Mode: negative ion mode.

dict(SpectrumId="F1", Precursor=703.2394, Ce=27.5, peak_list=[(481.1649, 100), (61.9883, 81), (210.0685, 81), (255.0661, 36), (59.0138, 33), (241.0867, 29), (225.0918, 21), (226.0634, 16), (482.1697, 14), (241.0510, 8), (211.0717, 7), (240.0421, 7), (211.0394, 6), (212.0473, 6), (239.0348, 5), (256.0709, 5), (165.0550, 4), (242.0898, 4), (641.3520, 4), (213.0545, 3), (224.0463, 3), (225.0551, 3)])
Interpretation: Low-mass fragments fit 59.0138 C2H3O2-.

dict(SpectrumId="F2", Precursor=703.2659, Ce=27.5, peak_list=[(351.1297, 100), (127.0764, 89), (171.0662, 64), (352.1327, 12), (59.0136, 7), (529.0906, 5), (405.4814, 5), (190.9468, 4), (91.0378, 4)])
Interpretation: Possibly a dimer of the ion at 351.1297. Formula candidates: C36H42F3N2O7S-, score 0.84. The first would be C36H43F3N2O7S as [M-H]-. If C36H42F3N2O7S-: main product ions: 529.0906 C25H19F2N2O7S-, 127.0764 C7H11O2-, 59.0136 C2H3O2-.

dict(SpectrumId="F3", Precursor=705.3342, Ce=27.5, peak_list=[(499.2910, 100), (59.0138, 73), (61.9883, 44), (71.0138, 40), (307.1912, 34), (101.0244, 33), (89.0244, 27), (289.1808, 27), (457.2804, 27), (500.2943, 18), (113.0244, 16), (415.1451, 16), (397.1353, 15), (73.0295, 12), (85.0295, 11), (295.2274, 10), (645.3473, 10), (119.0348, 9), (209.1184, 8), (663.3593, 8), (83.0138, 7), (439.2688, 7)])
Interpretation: Ion formula probably C33H53O16-.

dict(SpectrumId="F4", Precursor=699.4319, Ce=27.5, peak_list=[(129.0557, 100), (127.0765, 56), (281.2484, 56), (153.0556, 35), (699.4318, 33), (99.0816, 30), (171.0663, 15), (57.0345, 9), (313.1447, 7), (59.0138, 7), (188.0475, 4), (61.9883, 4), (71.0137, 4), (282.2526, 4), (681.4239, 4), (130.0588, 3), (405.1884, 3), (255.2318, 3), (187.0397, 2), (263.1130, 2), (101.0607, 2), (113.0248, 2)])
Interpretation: Ion formula probably C37H63O12-.
Fragment ions: 57.0345 = C3H5O-; 59.0138 = C2H3O2-; 99.0816 = C6H11O-; 127.0765 = C7H11O2-; 129.0557 = C6H9O3-; 153.0556 = C8H9O3-; 171.0663 = C8H11O4-; 313.1447 = C19H21O4-; 699.4318 = C37H63O12- (precursor)

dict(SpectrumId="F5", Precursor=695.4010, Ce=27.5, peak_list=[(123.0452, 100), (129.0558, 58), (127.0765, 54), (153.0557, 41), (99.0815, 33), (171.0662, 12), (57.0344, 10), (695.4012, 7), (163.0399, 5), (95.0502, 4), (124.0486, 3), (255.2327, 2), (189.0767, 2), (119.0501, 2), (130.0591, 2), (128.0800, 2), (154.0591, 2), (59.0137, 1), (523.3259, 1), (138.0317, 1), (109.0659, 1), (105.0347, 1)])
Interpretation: Ion formula probably C37H59O12-.
Fragment ions: 57.0344 = C3H5O-; 99.0815 = C6H11O-; 123.0452 = C7H7O2-; 127.0765 = C7H11O2-; 129.0558 = C6H9O3-; 153.0557 = C8H9O3-; 163.0399 = C9H7O3-; 171.0662 = C8H11O4-; 695.4012 = C37H59O12- (precursor)

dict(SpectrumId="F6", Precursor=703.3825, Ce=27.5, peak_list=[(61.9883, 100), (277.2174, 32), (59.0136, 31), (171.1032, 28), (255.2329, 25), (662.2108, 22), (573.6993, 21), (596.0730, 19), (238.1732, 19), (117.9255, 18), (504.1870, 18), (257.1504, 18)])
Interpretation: Low-mass fragments fit 171.1032 C9H15O3-, 59.0136 C2H3O2-.

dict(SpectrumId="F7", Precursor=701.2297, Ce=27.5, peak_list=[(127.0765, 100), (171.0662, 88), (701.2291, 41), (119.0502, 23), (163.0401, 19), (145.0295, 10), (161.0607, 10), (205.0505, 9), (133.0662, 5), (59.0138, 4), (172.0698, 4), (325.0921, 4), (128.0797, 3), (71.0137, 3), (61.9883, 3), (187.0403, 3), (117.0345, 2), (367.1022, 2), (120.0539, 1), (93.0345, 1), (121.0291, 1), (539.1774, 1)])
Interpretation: Ion C31H41O18-, likely [M-H]- of C31H42O18; structure open.
Fragment ions: 119.0502 = C8H7O-; 127.0765 = C7H11O2-; 133.0662 = C9H9O-; 145.0295 = C9H5O2-; 161.0607 = C10H9O2-; 163.0401 = C9H7O3-; 171.0662 = C8H11O4-; 205.0505 = C11H9O4-; 701.2291 = C31H41O18- (precursor)

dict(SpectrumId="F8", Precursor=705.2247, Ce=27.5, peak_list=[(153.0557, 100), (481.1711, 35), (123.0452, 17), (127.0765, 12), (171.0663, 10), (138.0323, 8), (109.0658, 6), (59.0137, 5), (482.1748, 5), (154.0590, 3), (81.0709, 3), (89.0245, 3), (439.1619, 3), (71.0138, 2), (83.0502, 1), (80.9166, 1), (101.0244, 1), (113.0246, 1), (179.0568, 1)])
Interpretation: Ion C30H41O19-, likely [M-H]- of C30H42O19; structure open.
Fragment ions: 59.0137 = C2H3O2-; 109.0658 = C7H9O-; 123.0452 = C7H7O2-; 127.0765 = C7H11O2-; 153.0557 = C8H9O3-; 171.0663 = C8H11O4-

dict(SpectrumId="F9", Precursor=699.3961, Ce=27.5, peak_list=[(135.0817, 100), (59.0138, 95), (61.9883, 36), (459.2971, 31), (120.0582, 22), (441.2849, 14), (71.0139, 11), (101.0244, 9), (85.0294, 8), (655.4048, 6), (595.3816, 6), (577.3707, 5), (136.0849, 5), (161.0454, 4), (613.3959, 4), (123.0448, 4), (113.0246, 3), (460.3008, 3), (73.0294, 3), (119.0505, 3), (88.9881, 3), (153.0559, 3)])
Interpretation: Low-mass fragments fit 135.0817 C9H11O-, 101.0244 C4H5O3-, 85.0294 C4H5O2-, 71.0139 C3H3O2-, 59.0138 C2H3O2-.

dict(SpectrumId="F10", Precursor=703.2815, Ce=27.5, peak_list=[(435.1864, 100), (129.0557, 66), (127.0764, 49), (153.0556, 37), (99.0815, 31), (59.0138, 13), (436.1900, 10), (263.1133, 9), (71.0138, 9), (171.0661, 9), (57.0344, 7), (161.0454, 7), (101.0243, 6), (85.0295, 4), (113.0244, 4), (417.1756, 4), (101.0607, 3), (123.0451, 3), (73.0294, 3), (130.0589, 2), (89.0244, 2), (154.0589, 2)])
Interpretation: Ion formula probably C32H47O17-.
Fragment ions: 57.0344 = C3H5O-; 59.0138 = C2H3O2-; 71.0138 = C3H3O2-; 85.0295 = C4H5O2-; 99.0815 = C6H11O-; 101.0243 = C4H5O3-; 127.0764 = C7H11O2-; 129.0557 = C6H9O3-; 153.0556 = C8H9O3-; 161.0454 = C6H9O5-; 171.0661 = C8H11O4-

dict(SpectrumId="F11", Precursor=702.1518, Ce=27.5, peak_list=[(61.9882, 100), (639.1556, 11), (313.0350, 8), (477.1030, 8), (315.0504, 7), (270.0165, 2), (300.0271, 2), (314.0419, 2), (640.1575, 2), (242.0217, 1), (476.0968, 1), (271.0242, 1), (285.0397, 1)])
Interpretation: Not annotated.

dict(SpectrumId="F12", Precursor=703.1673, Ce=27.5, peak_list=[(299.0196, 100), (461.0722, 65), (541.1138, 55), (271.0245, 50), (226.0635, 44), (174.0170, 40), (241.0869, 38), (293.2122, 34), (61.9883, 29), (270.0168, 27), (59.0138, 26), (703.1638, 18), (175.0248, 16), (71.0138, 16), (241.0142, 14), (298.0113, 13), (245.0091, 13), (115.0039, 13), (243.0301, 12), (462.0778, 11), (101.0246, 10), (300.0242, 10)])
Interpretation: Ion formula probably C36H31O15-.

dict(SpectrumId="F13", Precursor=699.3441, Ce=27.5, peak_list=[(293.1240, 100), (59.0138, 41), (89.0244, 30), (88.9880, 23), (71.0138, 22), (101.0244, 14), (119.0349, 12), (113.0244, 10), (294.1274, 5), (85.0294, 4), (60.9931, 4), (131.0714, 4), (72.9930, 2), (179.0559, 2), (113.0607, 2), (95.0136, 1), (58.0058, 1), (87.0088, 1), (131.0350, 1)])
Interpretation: Low-mass fragments fit 113.0244 C5H5O3-, 101.0244 C4H5O3-, 89.0244 C3H5O3-, 71.0138 C3H3O2-, 59.0138 C2H3O2-. Often a marker: 89.0244 (lactate); isomers are possible.

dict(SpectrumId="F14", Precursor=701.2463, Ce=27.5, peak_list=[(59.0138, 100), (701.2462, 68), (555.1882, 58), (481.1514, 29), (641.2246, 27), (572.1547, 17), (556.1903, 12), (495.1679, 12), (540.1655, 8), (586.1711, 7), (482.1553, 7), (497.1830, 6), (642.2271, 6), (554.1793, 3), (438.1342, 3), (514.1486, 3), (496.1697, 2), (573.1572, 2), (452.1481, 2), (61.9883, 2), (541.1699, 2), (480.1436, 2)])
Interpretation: Formula candidates: C33H38FN4O12-, score 0.87. The first would be C33H39FN4O12 as [M-H]-. If C33H38FN4O12-: main product ions: 586.1711 C27H28N3O12-, 572.1547 C26H26N3O12-, 555.1882 C29H31O11-, 481.1514 C26H25O9-, 59.0138 C2H3O2-.

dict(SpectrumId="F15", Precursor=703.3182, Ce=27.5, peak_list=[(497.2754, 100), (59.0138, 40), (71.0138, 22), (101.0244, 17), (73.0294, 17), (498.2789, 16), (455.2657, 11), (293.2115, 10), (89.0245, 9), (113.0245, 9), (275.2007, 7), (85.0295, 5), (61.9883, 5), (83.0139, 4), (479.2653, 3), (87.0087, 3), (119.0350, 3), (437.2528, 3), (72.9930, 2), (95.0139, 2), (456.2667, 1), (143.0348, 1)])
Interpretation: Ion C33H51O16-, likely [M-H]- of C33H52O16; structure open.

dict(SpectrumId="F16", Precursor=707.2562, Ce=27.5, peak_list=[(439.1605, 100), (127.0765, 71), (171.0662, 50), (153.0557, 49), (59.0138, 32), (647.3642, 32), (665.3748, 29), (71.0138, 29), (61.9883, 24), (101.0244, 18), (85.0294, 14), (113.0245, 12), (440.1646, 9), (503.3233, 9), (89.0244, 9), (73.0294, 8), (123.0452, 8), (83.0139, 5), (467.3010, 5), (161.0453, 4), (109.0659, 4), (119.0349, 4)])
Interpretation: The ion is C34H43O16-. Likely class: Organooxygen compounds.
Fragment ions: 59.0138 = C2H3O2-; 71.0138 = C3H3O2-; 73.0294 = C3H5O2-; 83.0139 = C4H3O2-; 85.0294 = C4H5O2-; 89.0244 = C3H5O3-; 101.0244 = C4H5O3-; 113.0245 = C5H5O3-; 123.0452 = C7H7O2-; 127.0765 = C7H11O2-; 153.0557 = C8H9O3-; 161.0453 = C6H9O5-; 171.0662 = C8H11O4-

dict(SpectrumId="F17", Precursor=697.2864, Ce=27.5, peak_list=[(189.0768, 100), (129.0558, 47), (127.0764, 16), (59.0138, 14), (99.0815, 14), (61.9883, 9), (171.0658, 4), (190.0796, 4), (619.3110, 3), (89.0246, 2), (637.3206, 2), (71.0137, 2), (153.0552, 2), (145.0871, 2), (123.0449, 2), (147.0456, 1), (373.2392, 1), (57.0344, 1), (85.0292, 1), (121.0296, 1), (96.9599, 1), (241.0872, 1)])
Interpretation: Ion formula probably C37H45O13-.
Fragment ions: 59.0138 = C2H3O2-; 99.0815 = C6H11O-; 127.0764 = C7H11O2-; 129.0558 = C6H9O3-; 189.0768 = C8H13O5-

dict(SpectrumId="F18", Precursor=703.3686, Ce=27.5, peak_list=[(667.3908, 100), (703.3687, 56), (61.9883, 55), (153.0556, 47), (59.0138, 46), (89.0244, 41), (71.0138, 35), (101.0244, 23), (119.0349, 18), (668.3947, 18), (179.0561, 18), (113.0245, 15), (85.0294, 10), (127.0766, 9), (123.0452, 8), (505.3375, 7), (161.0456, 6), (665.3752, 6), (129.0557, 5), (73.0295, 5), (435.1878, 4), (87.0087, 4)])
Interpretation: Low-mass fragments fit 129.0557 C6H9O3-, 127.0766 C7H11O2-, 123.0452 C7H7O2-, 113.0245 C5H5O3-, 101.0244 C4H5O3-, 89.0244 C3H5O3-, 85.0294 C4H5O2-, 71.0138 C3H3O2-, 59.0138 C2H3O2-. Often a marker: 113.0245 (hexuronic acid or hexose fragment), 89.0244 (lactate); isomers are possible.

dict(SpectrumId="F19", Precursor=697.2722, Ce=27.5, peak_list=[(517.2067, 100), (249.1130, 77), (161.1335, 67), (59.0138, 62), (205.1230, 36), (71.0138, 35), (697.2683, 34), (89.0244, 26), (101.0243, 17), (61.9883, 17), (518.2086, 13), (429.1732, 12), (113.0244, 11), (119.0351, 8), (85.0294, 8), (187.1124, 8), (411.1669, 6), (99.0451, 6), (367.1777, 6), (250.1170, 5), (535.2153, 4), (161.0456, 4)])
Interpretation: Ion formula probably C33H45O16-.

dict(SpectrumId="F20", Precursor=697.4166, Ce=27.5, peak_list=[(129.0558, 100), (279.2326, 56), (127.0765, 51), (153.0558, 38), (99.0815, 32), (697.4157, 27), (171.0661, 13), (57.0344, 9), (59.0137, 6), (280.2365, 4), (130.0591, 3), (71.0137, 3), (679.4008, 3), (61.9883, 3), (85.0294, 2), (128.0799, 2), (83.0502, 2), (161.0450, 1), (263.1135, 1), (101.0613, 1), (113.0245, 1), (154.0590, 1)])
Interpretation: Ion formula probably C37H61O12-.
Ranked candidates for C36H60O10 [M+HCOO]-: CC(C)(O)C1CCC(C)(C2C(O)CC3(C)C4CC(O)C5C(C)(C)C(OC6OC(CO)C(O)C(O)C6O)CCC56CC46CCC23C)O1 (11%); not listed (89%)
Fragment ions: 57.0344 = C3H5O-; 59.0137 = C2H3O2-; 99.0815 = C6H11O-; 127.0765 = C7H11O2-; 129.0558 = C6H9O3-; 153.0558 = C8H9O3-; 171.0661 = C8H11O4-; 697.4157 = C37H61O12- (precursor)

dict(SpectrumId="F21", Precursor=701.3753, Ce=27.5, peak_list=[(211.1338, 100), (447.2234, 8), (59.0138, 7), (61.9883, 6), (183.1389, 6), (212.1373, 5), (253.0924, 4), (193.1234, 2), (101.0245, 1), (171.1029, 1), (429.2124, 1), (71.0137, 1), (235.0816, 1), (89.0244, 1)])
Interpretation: Low-mass fragments fit 59.0138 C2H3O2-.

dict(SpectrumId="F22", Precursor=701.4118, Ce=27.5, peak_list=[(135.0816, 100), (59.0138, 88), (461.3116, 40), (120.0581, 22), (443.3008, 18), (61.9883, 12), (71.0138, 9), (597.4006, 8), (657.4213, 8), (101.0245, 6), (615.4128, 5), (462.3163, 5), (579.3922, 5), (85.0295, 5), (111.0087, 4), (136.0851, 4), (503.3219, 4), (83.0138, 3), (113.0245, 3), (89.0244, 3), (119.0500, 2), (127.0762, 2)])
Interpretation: Low-mass fragments fit 135.0816 C9H11O-, 101.0245 C4H5O3-, 71.0138 C3H3O2-, 59.0138 C2H3O2-.

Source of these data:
Organism listed for the study: Bletilla striata
MS platform: Q Exactive
Title: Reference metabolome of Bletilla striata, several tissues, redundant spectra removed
